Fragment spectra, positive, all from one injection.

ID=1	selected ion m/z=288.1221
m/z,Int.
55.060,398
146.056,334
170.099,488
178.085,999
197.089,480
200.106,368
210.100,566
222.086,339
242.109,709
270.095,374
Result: Unassigned. Retention 4.6 min.

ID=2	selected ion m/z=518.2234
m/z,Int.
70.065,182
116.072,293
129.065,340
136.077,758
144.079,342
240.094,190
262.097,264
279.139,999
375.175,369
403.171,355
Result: Fragments with one fitting formula: 136.077 C8H10NO+, 116.072 C5H10NO2+, 70.065 C4H8N+. Often a marker: 136.077 (tyrosine immonium), 70.065 (proline immonium); isomers are possible. Retention 4.9 min.

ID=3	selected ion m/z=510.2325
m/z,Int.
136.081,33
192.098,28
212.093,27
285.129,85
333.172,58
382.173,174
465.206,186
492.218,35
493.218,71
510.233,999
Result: Candidate ion formulas, none certain: C20H36N3O12+, score 0.18. Retention 4.7 min.

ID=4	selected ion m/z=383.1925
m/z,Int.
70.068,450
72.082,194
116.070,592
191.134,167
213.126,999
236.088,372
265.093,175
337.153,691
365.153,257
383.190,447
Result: Losses from the precursor: C2H6O to 337.153. Fragments with one fitting formula: 116.070 C5H10NO2+. Retention 4.7 min.

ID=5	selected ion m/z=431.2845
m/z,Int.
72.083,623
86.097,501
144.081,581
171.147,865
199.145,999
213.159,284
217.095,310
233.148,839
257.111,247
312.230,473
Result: Ion formula probably C20H39N4O6+. A better scan would help confirm this. Retention 4.8 min.

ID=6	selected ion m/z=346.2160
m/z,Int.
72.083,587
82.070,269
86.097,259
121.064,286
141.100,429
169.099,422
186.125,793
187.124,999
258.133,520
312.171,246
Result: C15H29N4O5+; most likely C15H28N4O5 as [M+H]+. No structure assigned. The selected precursor is its M+1 isotope peak. Estimated probability 0.89. Retention 4.9 min.

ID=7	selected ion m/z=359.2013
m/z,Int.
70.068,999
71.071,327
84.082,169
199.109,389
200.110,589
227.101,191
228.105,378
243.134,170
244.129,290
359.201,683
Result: Fragments with one fitting formula: 84.082 C5H10N+. Often a marker: 84.082 (lysine or pipecolate immonium); isomers are possible. Retention 4.7 min.

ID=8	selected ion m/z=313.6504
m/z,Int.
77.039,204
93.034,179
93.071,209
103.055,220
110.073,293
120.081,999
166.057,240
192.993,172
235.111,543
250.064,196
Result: Fragments with one fitting formula: 103.055 C8H7+, 93.071 C7H9+, 77.039 C6H5+. Retention 4.6 min.

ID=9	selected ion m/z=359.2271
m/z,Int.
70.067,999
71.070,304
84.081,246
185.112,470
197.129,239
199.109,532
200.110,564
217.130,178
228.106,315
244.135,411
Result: Fragments with one fitting formula: 84.081 C5H10N+. Often a marker: 84.081 (lysine or pipecolate immonium); isomers are possible. Retention 4.7 min.

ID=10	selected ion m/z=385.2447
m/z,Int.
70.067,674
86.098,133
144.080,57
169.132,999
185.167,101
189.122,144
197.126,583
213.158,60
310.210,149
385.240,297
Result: Ion formula probably C18H33N4O5+. The call may need more than this one scan. Retention 4.8 min.

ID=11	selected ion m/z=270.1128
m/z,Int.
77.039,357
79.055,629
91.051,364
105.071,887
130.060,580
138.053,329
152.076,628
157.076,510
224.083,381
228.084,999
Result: C16H16NO3+; most likely C16H15NO3 as [M+H]+. No structure assigned. Retention 4.7 min.

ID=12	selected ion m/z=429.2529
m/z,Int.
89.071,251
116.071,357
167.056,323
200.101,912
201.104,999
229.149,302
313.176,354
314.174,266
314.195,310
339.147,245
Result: Fragments with one fitting formula: 116.071 C5H10NO2+, 89.071 C3H9N2O+. Retention 4.6 min.

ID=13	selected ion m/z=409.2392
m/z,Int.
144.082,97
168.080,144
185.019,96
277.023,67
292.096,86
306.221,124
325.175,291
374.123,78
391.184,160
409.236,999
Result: No annotation. Retention 4.9 min.

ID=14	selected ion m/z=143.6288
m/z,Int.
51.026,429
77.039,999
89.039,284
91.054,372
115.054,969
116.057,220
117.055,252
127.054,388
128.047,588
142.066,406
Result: No confident match or formula. Retention 4.9 min.

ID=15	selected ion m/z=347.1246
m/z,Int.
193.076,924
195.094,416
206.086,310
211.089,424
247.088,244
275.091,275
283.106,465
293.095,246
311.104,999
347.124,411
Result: [M+H]+ of C17H18N2O6; best candidate, uncertain: Nifedipine, COC(=O)C1=C(C)NC(C)=C(C(=O)OC)C1c1ccccc1[N+](=O)[O-]. Class: Pyridines and derivatives. Estimated probability 0.62. Retention 4.8 min.
Annotated peaks: m/z 347.124 precursor; m/z 311.104 C17H15N2O4+; m/z 283.106 C13H17NO6+•; m/z 275.091 C15H15O5+; m/z 247.088 C16H11N2O+; m/z 206.086 C14H10N2+•; m/z 193.076 C13H9N2+
Candidates for C17H18N2O6 [M+H]+, with the chance of each: 0.62 Nifedipine, COC(=O)C1=C(C)NC(C)=C(C(=O)OC)C1c1ccccc1[N+](=O)[O-]; 0.38 none of these

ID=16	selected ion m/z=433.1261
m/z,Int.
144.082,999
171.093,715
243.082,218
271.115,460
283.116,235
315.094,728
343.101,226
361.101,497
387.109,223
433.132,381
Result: Fragments with one fitting formula: 144.082 C10H10N+. Retention 4.6 min.

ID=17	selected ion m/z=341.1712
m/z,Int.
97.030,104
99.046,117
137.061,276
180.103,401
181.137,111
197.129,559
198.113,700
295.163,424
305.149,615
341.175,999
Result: Candidate ion formulas, none certain: C16H25N2O6+, score 0.69. If right, neutral C16H24N2O6, [M+H]+. Assuming C16H25N2O6+: fragment formulas: 305.149 C16H21N2O4+, 198.113 C10H16NO3+, 197.129 C10H17N2O2+, 180.103 C10H14NO2+, 137.061 C8H9O2+, 97.030 C5H5O2+. Retention 4.8 min.

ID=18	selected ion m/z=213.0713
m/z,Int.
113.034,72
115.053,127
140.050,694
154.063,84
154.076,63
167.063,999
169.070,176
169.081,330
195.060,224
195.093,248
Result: Losses from the precursor: CO2 to 169.081. Retention 4.9 min.

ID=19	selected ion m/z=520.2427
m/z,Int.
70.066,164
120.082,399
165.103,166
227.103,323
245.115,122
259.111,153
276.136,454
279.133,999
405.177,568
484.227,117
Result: Fragments with one fitting formula: 120.082 C8H10N+, 70.066 C4H8N+. Often a marker: 120.082 (phenylalanine immonium), 70.066 (proline immonium); isomers are possible. Retention 4.7 min.

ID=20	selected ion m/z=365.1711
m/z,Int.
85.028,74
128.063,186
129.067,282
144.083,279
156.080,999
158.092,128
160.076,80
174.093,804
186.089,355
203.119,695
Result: C18H25N2O6+; most likely C18H24N2O6 as [M+H]+. No structure assigned. Estimated probability 0.96. Retention 4.6 min.
Annotated peaks: m/z 203.119 C12H15N2O+; m/z 174.093 C11H12NO+; m/z 160.076 C10H10NO+; m/z 128.063 C10H8+•; m/z 85.028 C4H5O2+

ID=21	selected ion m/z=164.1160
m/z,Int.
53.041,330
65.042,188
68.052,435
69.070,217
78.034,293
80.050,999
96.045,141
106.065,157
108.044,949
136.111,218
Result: Fragments with one fitting formula: 106.065 C7H8N+, 69.070 C5H9+. Retention 4.8 min.

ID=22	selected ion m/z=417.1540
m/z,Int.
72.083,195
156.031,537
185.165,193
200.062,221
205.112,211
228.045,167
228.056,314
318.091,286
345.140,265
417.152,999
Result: No annotation. Retention 4.6 min.

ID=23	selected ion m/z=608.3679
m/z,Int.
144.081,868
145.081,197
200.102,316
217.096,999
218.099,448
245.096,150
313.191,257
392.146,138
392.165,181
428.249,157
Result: Fragments with one fitting formula: 144.081 C10H10N+. Retention 4.8 min.

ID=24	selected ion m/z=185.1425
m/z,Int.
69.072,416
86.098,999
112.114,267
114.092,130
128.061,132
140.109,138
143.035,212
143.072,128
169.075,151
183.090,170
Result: No annotation. Retention 4.9 min.

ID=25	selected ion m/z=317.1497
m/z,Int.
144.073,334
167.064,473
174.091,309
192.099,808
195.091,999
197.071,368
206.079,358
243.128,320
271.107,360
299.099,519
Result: No annotation. Retention 4.9 min.

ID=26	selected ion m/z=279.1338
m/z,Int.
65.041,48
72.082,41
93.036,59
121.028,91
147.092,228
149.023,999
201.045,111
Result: Ion formula probably C14H19N2O4+. Estimated probability 0.61. Retention 4.5 min.
Annotated peaks: m/z 149.023 C8H5O3+; m/z 147.092 C9H11N2+; m/z 121.028 C7H5O2+

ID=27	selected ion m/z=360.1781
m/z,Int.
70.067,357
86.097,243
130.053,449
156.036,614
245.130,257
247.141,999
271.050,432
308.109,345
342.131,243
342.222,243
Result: Fragments with one fitting formula: 86.097 C5H12N+. Often a marker: 86.097 (leucine or isoleucine immonium); isomers are possible. Retention 4.6 min.

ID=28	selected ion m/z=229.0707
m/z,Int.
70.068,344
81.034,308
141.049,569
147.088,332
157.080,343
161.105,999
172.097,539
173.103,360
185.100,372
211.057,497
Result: Fragments with one fitting formula: 81.034 C5H5O+. Retention 4.6 min.

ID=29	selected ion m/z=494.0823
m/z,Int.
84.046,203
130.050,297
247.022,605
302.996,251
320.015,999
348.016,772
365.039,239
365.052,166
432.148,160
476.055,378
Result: Losses from the precursor: C5H7NO3 to 365.039. Fragments with one fitting formula: 130.050 C5H8NO3+. Retention 4.5 min.

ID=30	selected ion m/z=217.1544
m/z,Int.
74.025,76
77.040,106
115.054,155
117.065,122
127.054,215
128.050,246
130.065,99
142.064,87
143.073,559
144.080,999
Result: Fragments with one fitting formula: 117.065 C4H9N2O2+. Retention 4.7 min.

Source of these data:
Source given for the study: vinegar
Acquired on: Agilent 5977B,  TripleTOF5600
Material: commercial vinegar
Data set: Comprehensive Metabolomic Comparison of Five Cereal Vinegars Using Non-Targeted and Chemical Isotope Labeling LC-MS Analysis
Tags: GC-MS, LC-MS
